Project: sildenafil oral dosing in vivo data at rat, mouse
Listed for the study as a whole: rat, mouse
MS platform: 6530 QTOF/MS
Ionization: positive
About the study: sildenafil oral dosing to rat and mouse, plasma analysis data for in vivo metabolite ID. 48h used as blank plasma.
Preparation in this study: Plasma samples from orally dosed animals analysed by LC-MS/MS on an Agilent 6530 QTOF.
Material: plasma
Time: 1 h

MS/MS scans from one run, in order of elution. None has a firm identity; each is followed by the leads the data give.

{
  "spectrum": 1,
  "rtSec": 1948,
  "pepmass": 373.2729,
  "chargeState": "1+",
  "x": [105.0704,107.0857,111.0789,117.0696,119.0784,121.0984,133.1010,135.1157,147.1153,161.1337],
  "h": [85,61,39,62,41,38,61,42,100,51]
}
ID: Tentative composition C24H37O3+. Some main peaks are unassigned, so the spectrum may be mixed.

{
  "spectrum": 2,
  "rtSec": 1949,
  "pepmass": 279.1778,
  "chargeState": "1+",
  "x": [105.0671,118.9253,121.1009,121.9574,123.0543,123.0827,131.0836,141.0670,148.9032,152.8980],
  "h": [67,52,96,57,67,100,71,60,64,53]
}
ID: Small ions: 121.1009 C9H13+. No confident formula. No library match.

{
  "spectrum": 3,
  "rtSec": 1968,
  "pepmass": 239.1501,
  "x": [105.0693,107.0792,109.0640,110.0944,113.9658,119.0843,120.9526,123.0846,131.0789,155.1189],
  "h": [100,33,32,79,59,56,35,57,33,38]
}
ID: Small ions: 155.1189 C8H15N2O+, 105.0693 C8H9+. No confident formula. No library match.
